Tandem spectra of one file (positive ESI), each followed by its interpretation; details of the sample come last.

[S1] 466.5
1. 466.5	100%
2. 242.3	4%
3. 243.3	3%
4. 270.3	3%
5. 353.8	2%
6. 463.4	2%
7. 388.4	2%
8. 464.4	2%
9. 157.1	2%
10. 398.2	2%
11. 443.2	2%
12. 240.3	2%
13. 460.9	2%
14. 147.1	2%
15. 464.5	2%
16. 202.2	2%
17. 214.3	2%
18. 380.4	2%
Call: Tentative composition C32H68N+. Observed at 12.4 min.

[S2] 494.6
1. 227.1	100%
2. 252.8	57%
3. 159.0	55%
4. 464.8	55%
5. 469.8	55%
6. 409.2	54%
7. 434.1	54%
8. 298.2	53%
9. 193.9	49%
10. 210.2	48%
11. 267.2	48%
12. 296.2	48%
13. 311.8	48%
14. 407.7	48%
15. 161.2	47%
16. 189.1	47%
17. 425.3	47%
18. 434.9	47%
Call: Tentative composition C34H72N+. This scan alone may not settle the call. Observed at 11.9 min.

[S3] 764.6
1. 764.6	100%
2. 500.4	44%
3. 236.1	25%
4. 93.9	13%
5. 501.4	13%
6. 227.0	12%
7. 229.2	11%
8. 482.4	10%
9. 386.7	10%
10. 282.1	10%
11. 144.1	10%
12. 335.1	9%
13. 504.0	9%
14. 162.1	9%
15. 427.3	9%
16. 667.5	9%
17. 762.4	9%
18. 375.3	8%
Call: Tentative composition C46H86NO7+. Observed at 10.5 min.

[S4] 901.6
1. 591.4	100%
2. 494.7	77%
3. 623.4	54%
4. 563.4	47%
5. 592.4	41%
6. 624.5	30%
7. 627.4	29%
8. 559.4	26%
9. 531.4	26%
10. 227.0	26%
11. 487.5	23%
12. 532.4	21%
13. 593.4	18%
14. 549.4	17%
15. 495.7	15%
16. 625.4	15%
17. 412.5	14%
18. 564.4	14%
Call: Tentative composition C56H77N4O6+. This scan alone may not settle the call. Confidence 0.71. Observed at 12.3 min.
Chance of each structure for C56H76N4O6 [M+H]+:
- C=CC1=C(C)C2=NC1=CC1=NC(=CC3=C(C)C4=C(O)C(OC)(C(=O)OC)C(=C5NC(=C2)C(C)C5CCC(=O)OCC=C(C)CCCC(C)CCCC(C)CCCC(C)C)C4=N3)C(CC)=C1C 0.12
- not listed 0.88

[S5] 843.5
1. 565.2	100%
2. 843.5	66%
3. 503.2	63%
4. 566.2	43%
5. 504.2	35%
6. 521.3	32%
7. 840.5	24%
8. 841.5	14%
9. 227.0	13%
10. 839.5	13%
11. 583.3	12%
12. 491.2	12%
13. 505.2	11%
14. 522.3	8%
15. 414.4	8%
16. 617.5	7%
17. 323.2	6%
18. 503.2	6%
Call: Tentative composition C53H71N4O5+. Confidence 0.58. Observed at 11.0 min.
Chance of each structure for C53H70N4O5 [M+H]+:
- C=CC1=C(C)c2cc3[nH]c(c4c5[nH]c(cc6nc(cc1n2)C(C)=C6CC)c(C)c5C(=O)OC4=O)C(CCC(=O)OCC=C(C)CCCC(C)CCCC(C)CCCC(C)C)C3C 0.38
- not listed 0.62

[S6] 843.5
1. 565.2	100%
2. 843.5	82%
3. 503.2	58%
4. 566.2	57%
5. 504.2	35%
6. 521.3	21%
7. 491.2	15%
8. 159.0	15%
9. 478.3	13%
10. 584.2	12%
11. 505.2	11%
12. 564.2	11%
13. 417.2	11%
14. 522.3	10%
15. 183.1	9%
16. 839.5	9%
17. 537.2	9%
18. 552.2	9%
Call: Tentative composition C53H71N4O5+. Confidence 0.58. Observed at 10.4 min.
Chance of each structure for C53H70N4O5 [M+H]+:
- C=CC1=C(C)c2cc3[nH]c(c4c5[nH]c(cc6nc(cc1n2)C(C)=C6CC)c(C)c5C(=O)OC4=O)C(CCC(=O)OCC=C(C)CCCC(C)CCCC(C)CCCC(C)C)C3C 0.38
- not listed 0.62

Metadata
Species: Cyanobacteria
MS platform: maXis
Method: maXis instrument
Data set: Cyanobacterial collection Plate31
